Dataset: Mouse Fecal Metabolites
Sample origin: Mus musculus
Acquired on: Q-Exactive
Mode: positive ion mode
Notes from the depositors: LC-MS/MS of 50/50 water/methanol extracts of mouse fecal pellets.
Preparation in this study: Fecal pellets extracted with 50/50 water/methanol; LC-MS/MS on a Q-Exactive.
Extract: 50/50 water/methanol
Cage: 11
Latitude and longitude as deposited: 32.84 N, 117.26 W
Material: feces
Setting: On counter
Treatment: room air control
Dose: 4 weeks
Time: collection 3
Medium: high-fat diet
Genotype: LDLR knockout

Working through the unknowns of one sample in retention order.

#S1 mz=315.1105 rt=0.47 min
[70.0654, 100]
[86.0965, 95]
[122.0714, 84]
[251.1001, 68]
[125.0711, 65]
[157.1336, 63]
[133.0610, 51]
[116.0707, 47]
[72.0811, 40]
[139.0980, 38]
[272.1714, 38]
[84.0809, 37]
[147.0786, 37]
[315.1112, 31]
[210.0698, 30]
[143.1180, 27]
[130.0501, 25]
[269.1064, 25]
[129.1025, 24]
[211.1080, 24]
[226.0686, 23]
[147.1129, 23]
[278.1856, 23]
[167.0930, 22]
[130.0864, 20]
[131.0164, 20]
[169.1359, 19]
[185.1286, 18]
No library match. Formula: undetermined. Losses from the precursor: CH2O2 to 269.1064. Fragments with one fitting formula: 130.0501 C5H8NO3+, 116.0707 C5H10NO2+, 86.0965 C5H12N+, 84.0809 C5H10N+, 72.0811 C4H10N+, 70.0654 C4H8N+.

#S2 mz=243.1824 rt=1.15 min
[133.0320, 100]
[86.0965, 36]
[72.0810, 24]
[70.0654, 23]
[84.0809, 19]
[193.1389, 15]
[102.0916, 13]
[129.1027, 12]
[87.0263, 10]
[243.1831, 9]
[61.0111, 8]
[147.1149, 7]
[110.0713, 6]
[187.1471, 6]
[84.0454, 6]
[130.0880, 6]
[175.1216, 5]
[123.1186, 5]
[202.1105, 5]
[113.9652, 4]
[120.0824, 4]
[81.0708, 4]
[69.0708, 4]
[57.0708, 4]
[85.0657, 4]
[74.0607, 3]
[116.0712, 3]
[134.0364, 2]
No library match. Formula: undetermined. Fragments with one fitting formula: 86.0965 C5H12N+, 84.0809 C5H10N+, 84.0454 C4H6NO+, 72.0810 C4H10N+, 70.0654 C4H8N+.

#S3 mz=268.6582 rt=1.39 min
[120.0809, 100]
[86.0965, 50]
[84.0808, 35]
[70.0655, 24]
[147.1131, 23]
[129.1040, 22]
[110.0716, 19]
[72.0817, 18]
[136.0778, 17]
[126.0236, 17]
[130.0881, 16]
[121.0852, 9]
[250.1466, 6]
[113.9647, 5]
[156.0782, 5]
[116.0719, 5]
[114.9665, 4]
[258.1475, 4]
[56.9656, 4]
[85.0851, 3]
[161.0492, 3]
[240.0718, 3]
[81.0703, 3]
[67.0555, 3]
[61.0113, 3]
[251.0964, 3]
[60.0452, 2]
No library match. Formula: undetermined.
